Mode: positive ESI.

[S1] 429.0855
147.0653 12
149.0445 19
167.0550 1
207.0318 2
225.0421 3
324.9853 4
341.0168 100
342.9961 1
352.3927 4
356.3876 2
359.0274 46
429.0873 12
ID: Reads as siloxane background ion. (p = 0.95). It comes off at 46.4 min.

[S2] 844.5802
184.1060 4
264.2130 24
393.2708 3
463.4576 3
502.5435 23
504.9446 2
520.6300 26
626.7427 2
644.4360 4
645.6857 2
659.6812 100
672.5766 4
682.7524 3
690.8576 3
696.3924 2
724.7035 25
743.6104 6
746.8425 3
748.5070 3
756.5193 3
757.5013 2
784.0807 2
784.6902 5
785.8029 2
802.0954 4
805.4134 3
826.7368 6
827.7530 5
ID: Tentative composition C49H83NO8P+. Much of the strong signal is not assigned to this ion. It comes off at 46.1 min.

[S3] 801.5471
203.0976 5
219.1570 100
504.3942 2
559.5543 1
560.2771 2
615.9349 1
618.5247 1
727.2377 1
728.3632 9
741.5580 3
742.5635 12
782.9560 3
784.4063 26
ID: Tentative composition C48H73N4O6+. This ion alone may not settle the call. (p = 0.72). It comes off at 47.1 min.

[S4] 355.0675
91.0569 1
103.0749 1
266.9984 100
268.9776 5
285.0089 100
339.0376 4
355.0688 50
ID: Reads as siloxane background ion. (p = 0.95). It comes off at 46.1 min.

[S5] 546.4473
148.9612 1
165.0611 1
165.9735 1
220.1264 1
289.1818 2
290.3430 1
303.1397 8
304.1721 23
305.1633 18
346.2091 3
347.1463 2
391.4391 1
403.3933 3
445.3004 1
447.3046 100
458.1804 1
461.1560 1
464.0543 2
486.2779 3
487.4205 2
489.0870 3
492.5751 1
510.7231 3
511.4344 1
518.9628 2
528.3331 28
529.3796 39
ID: Tentative composition C34H60NO4+. A better scan would help confirm this. Much of the strong signal is not assigned to this ion. It comes off at 46.4 min.

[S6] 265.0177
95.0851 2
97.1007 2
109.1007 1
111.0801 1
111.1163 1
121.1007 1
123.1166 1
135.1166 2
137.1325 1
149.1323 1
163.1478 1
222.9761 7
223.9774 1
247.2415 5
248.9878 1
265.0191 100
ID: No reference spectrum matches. No formula scored well. It comes off at 46.4 min.

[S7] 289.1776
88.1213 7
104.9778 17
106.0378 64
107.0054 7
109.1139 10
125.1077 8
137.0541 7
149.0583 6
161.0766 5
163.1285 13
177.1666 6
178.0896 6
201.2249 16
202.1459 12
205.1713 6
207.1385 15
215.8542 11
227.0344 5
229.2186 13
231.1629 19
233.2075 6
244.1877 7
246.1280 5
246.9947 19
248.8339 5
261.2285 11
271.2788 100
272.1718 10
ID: Tentative composition C18H25O3+. A better scan would help confirm this. Much of the strong signal is not assigned to this ion. It comes off at 46.7 min.

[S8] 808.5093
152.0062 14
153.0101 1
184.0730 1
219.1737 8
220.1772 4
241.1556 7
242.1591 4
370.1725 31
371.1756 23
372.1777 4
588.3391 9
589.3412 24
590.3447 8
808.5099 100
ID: Tentative composition C48H69N3NaO6+. The selected precursor is its M+2 isotope peak. (p = 0.62). It comes off at 46.3 min.

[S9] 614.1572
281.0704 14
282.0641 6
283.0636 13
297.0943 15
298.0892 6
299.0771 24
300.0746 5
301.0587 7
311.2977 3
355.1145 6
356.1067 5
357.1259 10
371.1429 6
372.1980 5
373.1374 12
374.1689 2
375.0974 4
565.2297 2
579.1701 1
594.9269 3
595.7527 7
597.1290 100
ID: Reads as siloxane background ion. A better scan would help confirm this. (p = 0.93). It comes off at 46.1 min.

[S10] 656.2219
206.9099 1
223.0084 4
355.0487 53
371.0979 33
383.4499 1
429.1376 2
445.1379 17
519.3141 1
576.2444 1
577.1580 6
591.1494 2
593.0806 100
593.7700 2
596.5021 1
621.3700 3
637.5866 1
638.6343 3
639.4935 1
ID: Reads as siloxane background ion. A better scan would help confirm this. (p = 0.93). It comes off at 46.7 min.

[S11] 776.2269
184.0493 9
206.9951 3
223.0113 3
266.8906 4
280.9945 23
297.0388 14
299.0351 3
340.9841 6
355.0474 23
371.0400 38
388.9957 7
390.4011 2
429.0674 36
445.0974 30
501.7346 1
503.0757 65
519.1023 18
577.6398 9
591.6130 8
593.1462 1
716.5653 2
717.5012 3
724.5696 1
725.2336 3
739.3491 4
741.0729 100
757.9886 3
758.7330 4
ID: Reads as siloxane background ion. A better scan would help confirm this. (p = 0.93). It comes off at 47.0 min.

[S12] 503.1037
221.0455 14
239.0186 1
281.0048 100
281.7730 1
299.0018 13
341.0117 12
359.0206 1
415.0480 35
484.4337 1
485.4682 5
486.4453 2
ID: Reads as siloxane background ion. A better scan would help confirm this. (p = 0.93). It comes off at 46.4 min.

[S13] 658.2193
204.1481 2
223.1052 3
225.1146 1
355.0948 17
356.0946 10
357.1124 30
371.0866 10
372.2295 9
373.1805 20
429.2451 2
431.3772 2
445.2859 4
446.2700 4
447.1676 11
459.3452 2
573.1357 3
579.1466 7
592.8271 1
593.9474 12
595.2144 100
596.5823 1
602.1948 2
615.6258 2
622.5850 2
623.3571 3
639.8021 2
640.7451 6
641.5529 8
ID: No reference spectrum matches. Candidate ion formulas, none certain: C31H36N3O13+ (72% of fragment height). It comes off at 46.7 min.

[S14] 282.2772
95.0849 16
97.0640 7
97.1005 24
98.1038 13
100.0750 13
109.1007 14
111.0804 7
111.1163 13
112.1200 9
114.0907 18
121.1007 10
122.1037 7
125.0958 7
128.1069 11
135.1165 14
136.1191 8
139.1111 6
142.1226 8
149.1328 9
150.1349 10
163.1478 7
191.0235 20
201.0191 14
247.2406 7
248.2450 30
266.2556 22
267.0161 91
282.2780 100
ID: Composition C18H36NO+; not identified further. It comes off at 46.6 min.

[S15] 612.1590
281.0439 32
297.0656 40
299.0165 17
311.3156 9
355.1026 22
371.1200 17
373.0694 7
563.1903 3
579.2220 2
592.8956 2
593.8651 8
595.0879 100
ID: Reads as siloxane background ion. A better scan would help confirm this. (p = 0.93). It comes off at 46.1 min.

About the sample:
Organism or sample type: Homo sapiens
Acquired on: LTQ Orbitrap Velos
Study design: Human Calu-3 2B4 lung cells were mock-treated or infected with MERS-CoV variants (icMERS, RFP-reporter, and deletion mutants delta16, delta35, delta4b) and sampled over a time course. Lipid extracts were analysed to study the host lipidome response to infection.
Time: 7 hours
Treatment: MERS-CoV delta4b mutant infection
Method: lipidomics, positive mode
Material: Calu-3 2B4 cells
Title: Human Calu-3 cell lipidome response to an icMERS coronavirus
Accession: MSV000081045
